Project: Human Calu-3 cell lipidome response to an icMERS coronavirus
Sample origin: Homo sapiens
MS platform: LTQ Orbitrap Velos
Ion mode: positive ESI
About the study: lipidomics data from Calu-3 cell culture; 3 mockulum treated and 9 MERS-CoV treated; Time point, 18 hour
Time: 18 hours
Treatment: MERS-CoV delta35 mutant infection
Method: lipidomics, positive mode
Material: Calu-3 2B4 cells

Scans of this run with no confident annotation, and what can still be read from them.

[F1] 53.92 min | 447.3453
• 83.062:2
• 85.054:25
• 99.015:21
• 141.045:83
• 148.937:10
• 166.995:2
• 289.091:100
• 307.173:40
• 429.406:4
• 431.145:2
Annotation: Best ion formula, uncertain: C28H47O4+. This scan alone may not settle the call. Some main peaks are unassigned, so the spectrum may be mixed.

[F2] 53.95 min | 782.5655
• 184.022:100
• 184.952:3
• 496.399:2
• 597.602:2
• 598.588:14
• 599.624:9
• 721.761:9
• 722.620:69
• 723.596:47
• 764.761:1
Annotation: Composition C44H81NO8P+; not identified further.

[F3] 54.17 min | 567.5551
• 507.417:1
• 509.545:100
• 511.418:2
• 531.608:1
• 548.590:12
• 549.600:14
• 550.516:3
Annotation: Reads as inorganic or metal-containing ion. (p = 0.65)

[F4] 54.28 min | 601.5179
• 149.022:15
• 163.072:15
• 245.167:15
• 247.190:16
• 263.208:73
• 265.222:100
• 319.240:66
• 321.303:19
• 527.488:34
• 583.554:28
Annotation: Best ion formula, uncertain: C39H69O4+. This scan alone may not settle the call. Some main peaks are unassigned, so the spectrum may be mixed.

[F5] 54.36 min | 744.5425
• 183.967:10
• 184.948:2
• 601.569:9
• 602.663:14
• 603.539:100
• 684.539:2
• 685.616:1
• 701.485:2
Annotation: Best ion formula, uncertain: C41H77NO8P+. What was isolated is the M+2 isotope of that ion.

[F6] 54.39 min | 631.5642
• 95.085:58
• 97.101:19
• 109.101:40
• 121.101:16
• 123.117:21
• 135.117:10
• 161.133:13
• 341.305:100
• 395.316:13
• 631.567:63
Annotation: Ion C41H75O4+, likely [M+H-H2O]+ of C41H76O5; structure open. Class: Glycerolipids. (p = 0.91).
Fragment ions: 95.085 C7H11+; 97.101 C7H13+; 109.101 C8H13+; 121.101 C9H13+; 123.117 C9H15+; 135.117 C10H15+; 161.133 C12H17+; 341.305 C21H41O3+; 395.316 C24H43O4+; 631.567 C41H75O4+ (precursor)

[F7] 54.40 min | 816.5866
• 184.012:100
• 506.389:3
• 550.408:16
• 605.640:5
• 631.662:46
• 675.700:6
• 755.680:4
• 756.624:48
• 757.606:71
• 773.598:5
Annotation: Best ion formula, uncertain: C46H84NNaO7P+. This ion alone may not settle the call. Some main peaks are unassigned, so the spectrum may be mixed.

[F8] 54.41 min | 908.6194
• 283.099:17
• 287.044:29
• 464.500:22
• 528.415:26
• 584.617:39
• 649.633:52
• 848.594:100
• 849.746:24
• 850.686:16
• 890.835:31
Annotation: Best ion formula, uncertain: C47H91NO13P+. This scan alone may not settle the call.

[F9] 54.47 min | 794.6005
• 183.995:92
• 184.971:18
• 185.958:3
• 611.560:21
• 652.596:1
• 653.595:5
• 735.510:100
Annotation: Composition C46H85NO7P+; not identified further. This scan alone may not settle the call.

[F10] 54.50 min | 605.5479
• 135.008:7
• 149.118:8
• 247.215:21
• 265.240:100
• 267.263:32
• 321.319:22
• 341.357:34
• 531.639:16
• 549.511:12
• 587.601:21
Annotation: Composition C39H73O4+; not identified further. This scan alone may not settle the call. Some main peaks are unassigned, so the spectrum may be mixed.

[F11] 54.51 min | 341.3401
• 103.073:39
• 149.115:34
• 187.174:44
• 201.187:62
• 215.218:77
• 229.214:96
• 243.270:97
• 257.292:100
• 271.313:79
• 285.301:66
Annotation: Composition C22H45O2+; not identified further. This scan alone may not settle the call. Some main peaks are unassigned, so the spectrum may be mixed.

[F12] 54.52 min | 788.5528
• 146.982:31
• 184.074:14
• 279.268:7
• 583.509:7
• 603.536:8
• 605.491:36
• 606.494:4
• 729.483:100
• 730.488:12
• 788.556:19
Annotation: Likely the lipid PC O-36:5 (C44H80NO7P, [M+Na]+). (p = 0.88).
Fragment ions: 146.982 C2H5NaO4P+; 279.268 C19H35O+; 583.509 C39H67O3+; 603.536 C39H71O4+ loss of C5H9NNaO3P; 729.483 C41H71NaO7P+ loss of C3H9N; 788.556 C44H80NNaO7P+ (precursor)

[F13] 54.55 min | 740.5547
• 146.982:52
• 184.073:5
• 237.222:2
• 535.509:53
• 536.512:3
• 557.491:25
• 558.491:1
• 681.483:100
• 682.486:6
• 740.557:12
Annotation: Tentatively the lipid PC O-32:1 (C40H80NO7P, [M+Na]+). (p = 0.55).
Fragment ions: 146.982 C2H5NaO4P+; 557.491 C35H66NaO3+ loss of C5H14NO4P; 681.483 C37H71NaO7P+ loss of C3H9N; 740.557 C40H80NNaO7P+ (precursor)

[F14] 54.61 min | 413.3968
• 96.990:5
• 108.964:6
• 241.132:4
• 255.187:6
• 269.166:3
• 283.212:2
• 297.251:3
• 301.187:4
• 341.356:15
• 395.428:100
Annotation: Best ion formula, uncertain: C26H53O3+. This scan alone may not settle the call. Some main peaks are unassigned, so the spectrum may be mixed.

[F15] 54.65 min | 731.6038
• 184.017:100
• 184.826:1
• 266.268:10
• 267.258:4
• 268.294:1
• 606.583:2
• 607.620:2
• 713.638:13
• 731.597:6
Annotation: Composition C41H84N2O6P+; not identified further. This scan alone may not settle the call. (p = 0.92).
Fragment ions: 184.017 C7H7NO3P+
